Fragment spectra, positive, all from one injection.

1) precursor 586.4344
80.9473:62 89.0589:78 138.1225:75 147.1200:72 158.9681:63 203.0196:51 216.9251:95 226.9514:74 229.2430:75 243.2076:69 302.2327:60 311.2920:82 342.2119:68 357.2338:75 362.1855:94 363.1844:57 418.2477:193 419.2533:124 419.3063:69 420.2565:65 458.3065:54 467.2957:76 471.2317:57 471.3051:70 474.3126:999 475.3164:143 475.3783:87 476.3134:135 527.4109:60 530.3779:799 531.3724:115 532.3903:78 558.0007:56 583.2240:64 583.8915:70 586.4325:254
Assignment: Best ion formula, uncertain: C38H56N3O2+. A better scan would help confirm this. Confidence 0.88. tR 11.7 min.
Assigned peaks: 243.2076 C13H27N2O2+ | 311.2920 C20H39O2+ | 357.2338 C25H29N2+ | 362.1855 C22H24N3O2+ | 418.2477 C26H32N3O2+ | 419.3063 C28H39N2O+ | 458.3065 C31H40NO2+ | 474.3126 C30H40N3O2+ | 530.3779 C34H48N3O2+ (loss of C4H8) | 532.3903 C34H50N3O2+ (loss of C4H6) | 586.4325 C38H56N3O2+ (precursor)

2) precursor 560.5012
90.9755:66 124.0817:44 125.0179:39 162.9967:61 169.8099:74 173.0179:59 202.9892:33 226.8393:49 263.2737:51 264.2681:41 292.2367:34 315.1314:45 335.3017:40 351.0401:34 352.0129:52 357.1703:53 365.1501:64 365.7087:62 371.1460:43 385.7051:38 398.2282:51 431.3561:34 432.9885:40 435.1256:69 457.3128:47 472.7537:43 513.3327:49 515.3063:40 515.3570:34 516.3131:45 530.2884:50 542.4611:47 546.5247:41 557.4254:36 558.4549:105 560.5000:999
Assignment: The ion is C34H67NNaO3+. Another ion of the same compound would help confirm this. tR 12.5 min.

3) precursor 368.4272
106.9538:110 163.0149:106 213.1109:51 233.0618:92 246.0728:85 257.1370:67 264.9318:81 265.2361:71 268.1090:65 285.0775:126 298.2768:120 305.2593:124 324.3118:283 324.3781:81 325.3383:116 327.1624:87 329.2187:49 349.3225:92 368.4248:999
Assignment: Best ion formula, uncertain: C25H54N+. A better scan would help confirm this. tR 12.6 min.

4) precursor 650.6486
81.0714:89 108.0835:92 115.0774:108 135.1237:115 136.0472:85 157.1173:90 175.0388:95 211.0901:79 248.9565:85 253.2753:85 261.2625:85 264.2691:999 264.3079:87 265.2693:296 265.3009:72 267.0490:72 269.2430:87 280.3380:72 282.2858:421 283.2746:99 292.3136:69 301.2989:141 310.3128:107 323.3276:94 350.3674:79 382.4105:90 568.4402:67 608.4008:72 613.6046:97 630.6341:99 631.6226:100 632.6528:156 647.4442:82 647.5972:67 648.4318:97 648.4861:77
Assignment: Likely the lipid Cer 42:1;O2 (C42H83NO3, [M+H]+). Confidence 0.75. tR 12.8 min.
Assigned peaks: 264.2691 C18H34N+ | 310.3128 C20H40NO+

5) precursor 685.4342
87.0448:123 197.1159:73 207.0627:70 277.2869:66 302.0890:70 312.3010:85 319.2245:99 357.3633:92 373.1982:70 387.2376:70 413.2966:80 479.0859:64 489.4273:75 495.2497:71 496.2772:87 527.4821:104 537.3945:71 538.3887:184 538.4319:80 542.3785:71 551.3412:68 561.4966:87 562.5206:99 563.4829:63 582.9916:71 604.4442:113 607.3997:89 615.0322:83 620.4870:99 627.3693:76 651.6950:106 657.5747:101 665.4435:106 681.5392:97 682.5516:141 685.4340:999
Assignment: The ion is C42H63NaO4P+. Another ion of the same compound would help confirm this. tR 12.8 min.

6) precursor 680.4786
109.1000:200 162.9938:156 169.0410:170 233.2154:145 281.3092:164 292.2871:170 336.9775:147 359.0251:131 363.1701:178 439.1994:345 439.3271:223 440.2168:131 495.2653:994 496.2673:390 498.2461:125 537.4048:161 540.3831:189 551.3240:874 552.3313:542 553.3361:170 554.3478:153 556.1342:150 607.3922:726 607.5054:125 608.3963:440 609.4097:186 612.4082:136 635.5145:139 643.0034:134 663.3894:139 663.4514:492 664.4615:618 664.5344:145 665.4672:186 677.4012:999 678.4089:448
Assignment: Best ion formula, uncertain: C42H67NO4P+. Confidence 0.58. tR 12.8 min.
Assigned peaks: 109.1000 C8H13+ | 363.1701 C20H28O4P+ | 495.2653 C30H40O4P+ | 551.3240 C34H48O4P+ | 607.3922 C38H56O4P+ (loss of C4H11N) | 663.4514 C42H64O4P+ (loss of NH3)

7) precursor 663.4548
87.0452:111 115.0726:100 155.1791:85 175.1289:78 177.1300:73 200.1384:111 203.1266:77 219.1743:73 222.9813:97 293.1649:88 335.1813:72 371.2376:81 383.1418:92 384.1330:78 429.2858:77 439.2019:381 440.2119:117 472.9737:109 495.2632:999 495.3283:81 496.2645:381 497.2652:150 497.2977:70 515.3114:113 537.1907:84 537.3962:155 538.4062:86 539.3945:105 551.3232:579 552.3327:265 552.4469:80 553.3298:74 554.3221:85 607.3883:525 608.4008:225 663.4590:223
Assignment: [M+H]+ of C42H63O4P, probably Tris(2,4-di-tert-butylphenyl)phosphate, CC(C)(C)c1ccc(OP(=O)(Oc2ccc(C(C)(C)C)cc2C(C)(C)C)Oc2ccc(C(C)(C)C)cc2C(C)(C)C)c(C(C)(C)C)c1. Confidence 0.78. tR 12.8 min.
Structure candidates for C42H63O4P [M+H]+, most likely first: Tris(2,4-di-tert-butylphenyl)phosphate, CC(C)(C)c1ccc(OP(=O)(Oc2ccc(C(C)(C)C)cc2C(C)(C)C)Oc2ccc(C(C)(C)C)cc2C(C)(C)C)c(C(C)(C)C)c1 (0.78) | none of these (0.22)
Assigned peaks: 155.1791 C11H23+ | 219.1743 C15H23O+ | 335.1813 C26H23+ | 383.1418 C22H24O4P+ | 439.2019 C26H32O4P+ | 495.2632 C30H40O4P+ | 607.3883 C38H56O4P+ (loss of C4H8) | 663.4590 C42H64O4P+ (precursor)

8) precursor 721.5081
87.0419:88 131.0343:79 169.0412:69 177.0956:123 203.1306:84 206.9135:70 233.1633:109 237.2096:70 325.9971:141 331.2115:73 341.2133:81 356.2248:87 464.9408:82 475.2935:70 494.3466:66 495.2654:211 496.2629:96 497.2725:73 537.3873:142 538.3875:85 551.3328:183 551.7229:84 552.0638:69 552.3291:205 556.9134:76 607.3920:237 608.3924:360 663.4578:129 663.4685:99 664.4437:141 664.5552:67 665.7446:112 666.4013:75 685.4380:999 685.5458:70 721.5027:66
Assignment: Best ion formula, uncertain: C44H70N2O4P+. Another ion of the same compound would help confirm this. tR 12.8 min.

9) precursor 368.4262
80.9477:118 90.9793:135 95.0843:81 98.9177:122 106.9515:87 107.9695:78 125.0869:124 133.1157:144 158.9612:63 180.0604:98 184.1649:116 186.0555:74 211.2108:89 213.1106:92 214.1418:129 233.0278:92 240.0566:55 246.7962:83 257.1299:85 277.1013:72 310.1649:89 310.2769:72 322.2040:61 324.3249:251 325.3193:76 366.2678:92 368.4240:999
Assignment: Best ion formula, uncertain: C25H54N+. A better scan would help confirm this. tR 13.1 min.

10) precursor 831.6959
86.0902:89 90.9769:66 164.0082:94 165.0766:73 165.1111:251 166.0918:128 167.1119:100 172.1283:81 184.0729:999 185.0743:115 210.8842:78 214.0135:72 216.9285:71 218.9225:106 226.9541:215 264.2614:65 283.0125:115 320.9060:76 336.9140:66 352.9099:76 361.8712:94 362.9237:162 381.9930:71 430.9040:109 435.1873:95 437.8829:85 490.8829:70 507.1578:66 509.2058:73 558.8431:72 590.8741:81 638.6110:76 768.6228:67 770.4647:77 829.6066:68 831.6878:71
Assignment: Tentatively the lipid SM 42:0;O4 (C47H97N2O8P, [M+H-H2O]+). Confidence 0.62. tR 13.2 min.
Assigned peaks: 165.1111 C7H17O4+ | 184.0729 C5H15NO4P+ | 638.6110 C40H80NO4+ | 768.6228 C45H87NO6P+ (loss of C2H9NO) | 831.6878 C47H96N2O7P+ (precursor)

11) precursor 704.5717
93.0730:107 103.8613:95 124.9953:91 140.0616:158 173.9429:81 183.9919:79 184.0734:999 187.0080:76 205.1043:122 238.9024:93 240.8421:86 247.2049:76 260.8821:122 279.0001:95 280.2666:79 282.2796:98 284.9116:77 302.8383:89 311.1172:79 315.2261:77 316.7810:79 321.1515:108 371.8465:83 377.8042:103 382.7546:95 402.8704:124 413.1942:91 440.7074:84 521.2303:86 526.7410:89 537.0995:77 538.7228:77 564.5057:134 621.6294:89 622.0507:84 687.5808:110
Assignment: Best ion formula, uncertain: C38H79N3O6P+. Confidence 0.58. tR 13.3 min.
Assigned peaks: 184.0734 C5H15NO4P+ | 247.2049 C17H27O+ | 282.2796 C18H36NO+ | 564.5057 C34H66N3O3+

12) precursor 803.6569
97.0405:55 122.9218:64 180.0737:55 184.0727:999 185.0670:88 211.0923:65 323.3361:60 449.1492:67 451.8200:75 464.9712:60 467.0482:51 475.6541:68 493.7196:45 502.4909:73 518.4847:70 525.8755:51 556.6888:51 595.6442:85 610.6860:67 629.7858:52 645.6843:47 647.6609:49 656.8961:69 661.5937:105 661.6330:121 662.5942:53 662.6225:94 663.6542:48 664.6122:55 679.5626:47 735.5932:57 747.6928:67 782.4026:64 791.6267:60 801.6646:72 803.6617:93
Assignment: Best ion formula, uncertain: C45H92N2O7P+. tR 13.3 min.
Assigned peaks: 184.0727 C5H15NO4P+ | 661.6330 C39H86N2O3P+ | 662.6225 C39H85NO4P+ | 679.5626 C38H80O7P+ | 803.6617 C45H92N2O7P+ (precursor)

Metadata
Source given for the study: Homo sapiens
Instrument: maXis
Preparation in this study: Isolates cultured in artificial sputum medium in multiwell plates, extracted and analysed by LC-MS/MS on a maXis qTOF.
Medium: artificial sputum medium
Material: culture
Study: CF Strains ASM Media
Keywords: Cystic Fibrosis, isolates, pathogen
Accession: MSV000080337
